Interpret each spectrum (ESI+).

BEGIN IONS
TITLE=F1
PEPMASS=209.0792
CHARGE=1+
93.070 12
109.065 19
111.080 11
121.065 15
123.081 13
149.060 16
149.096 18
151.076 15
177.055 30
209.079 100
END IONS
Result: Fragments with one fitting formula: 151.076 C9H11O2+, 149.096 C10H13O+, 121.065 C8H9O+, 111.080 C7H11O+, 109.065 C7H9O+, 93.070 C7H9+. Formula: undetermined. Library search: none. RT 0.8 min.

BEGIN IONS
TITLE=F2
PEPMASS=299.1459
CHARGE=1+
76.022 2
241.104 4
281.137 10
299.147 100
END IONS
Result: Tentative composition C13H24NaO6+. This scan alone may not settle the call. RT 0.8 min.

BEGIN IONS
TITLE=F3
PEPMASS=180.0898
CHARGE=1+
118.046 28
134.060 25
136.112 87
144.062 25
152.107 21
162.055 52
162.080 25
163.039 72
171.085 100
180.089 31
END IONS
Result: Mass differences fit H2O to 162.080. Formula: undetermined. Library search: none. RT 0.8 min.

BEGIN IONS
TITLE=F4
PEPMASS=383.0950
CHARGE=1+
185.043 20 C6H10NaO5+
202.054 4
221.042 16 C9H10NaO5+
250.841 4
338.784 4
383.095 100 C15H20NaO10+ (precursor)
END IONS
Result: C15H20NaO10+; most likely C15H20O10 as [M+Na]+. No structure assigned. RT 0.9 min.
Ranked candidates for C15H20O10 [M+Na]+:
  7% COc1cc(C(=O)OC2OC(CO)C(O)C(O)C2O)cc(O)c1OC
  7% Benzoic acid + 1O, 2MeO, O-Hex, COc1cc(C(=O)OC2OC(CO)C(O)C(O)C2O)cc(OC)c1O
  7% COc1cc(C(=O)O)c(OC)cc1OC1OC(CO)C(O)C(O)C1O (in silico)
  6% Glucosyringic acid, COc1cc(C(=O)O)cc(OC)c1OC1OC(CO)C(O)C(O)C1O
  73% something else

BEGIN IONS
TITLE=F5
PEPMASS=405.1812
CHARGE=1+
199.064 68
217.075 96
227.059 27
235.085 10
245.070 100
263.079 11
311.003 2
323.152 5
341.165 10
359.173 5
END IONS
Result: Mass differences fit CH2O2 + H2O to 341.165. Tentative formulas, best first: C21H26FN2O5+ (89% of fragment height). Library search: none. RT 0.9 min.

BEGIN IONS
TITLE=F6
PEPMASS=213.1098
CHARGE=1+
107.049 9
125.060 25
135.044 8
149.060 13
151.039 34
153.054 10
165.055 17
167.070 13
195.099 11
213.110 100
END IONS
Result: Tentative composition C9H18NaO4+. This scan alone may not settle the call. RT 0.9 min.

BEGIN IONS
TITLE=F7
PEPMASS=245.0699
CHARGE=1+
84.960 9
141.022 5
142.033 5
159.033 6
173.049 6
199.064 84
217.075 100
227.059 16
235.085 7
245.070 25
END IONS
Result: Likely metal adduct ion. RT 0.9 min.

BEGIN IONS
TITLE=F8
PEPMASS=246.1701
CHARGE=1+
81.877 3
86.060 3
99.044 25 C5H7O2+
113.059 4 C6H9O2+
115.075 14 C6H11O2+
127.075 6 C7H11O2+
187.096 100 C9H15O4+ loss of C3H9N
200.068 9
218.078 12
246.170 34 C12H24NO4+ (precursor)
END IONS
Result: C12H24NO4+; most likely C12H24NO4 as [M]+. No structure assigned. RT 1.0 min.

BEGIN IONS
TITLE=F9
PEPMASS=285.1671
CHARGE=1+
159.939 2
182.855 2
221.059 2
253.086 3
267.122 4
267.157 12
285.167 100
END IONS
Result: Tentative composition C13H26NaO5+. RT 1.0 min.

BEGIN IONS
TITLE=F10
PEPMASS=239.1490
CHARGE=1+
89.060 100 C4H9O2+ from *CCOCCO
107.086 5 C8H11+
111.081 10 C7H11O+
123.080 5
133.086 32 C6H13O3+ from *CCOCCOCCO
161.096 5
179.107 7
221.080 9
221.117 9
239.148 6 C10H23O6+ (precursor)
END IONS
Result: Likely pentaethylene glycol, OCCOCCOCCOCCOCCO (C10H22O6, [M+H]+). RT 1.0 min.
Ranked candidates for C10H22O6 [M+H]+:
  86% pentaethylene glycol, OCCOCCOCCOCCOCCO
  14% something else

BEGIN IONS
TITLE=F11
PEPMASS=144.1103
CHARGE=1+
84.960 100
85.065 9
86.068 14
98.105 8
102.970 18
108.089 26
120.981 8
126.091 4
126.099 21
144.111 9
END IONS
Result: Tentative composition C8H15O2+. The selected precursor is its M+1 isotope peak. RT 1.1 min.

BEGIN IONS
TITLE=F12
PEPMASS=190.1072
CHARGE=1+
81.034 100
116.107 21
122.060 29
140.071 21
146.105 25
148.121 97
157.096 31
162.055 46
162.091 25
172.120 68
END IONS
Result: Ion formula C8H16NO4+; adduct and structure open. RT 1.1 min.

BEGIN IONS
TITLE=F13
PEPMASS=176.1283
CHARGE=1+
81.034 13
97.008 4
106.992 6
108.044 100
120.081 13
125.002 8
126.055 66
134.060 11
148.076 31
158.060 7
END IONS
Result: Ion formula C8H18NO3+; adduct and structure open. This scan alone may not settle the call. RT 1.2 min.

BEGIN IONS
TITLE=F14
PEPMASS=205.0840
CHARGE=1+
119.085 6 C9H11+ loss of CH3NaO3
120.081 5
131.085 5 C10H11+ loss of H3NaO3
145.101 8
147.042 77 C7H8NaO2+ loss of C3H6O
159.081 8
159.117 8
163.113 4
188.071 5
205.084 100 C10H14NaO3+ (precursor)
END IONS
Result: Tentative composition C10H14NaO3+. RT 1.3 min.
Ranked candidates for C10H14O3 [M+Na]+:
  9% 2,2,6-trimethyl-7,7a-dihydro-3aH-1,3-benzodioxol-4-one, CC1=CC(=O)C2OC(C)(C)OC2C1
  7% 2,2-dimethyl-4,4a,8,8a-tetrahydro-1,3-benzodioxin-5-one, CC1(C)OCC2C(=O)C=CCC2O1
  6% 5-[(4S)-2,2-dimethyl-1,3-dioxolan-4-yl]penta-2,4-dienal, CC1(C)OCC(C=CC=CC=O)O1
  4% 2,2,3a-trimethyl-4,7a-dihydro-1,3-benzodioxol-5-one, CC1(C)OC2C=CC(=O)CC2(C)O1
  3% 2,2,7a-trimethyl-3a,4-dihydro-1,3-benzodioxol-5-one, CC1(C)OC2CC(=O)C=CC2(C)O1
  71% something else

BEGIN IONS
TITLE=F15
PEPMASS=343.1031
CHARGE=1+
81.034 16 C5H5O+
85.028 5 C4H5O2+
99.044 3
109.029 5 C6H5O2+
127.039 3
140.047 7
155.070 6 C8H11O3+
181.050 100 C9H9O4+
249.887 3
325.093 18 C15H17O8+ loss of H2O
END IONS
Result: [M+H-H2O]+ of C15H20O10; a weak lead is COc1cc(C(=O)OCC2OC(O)C(O)C(O)C2O)cc(OC)c1O or something close to it. RT 1.5 min.
Ranked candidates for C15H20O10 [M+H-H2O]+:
  59% COc1cc(C(=O)OCC2OC(O)C(O)C(O)C2O)cc(OC)c1O
  5% Benzoic acid + 1O, 2MeO, O-Hex, COc1cc(C(=O)OC2OC(CO)C(O)C(O)C2O)cc(OC)c1O
  36% something else

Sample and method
Source given for the study: Homo sapiens
MS platform: Q Exactive
Preparation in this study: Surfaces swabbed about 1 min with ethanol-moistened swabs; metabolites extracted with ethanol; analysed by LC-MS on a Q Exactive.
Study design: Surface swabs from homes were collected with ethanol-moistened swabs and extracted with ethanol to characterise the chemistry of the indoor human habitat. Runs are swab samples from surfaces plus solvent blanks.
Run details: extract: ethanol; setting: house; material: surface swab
Study: Homechem LCMS data
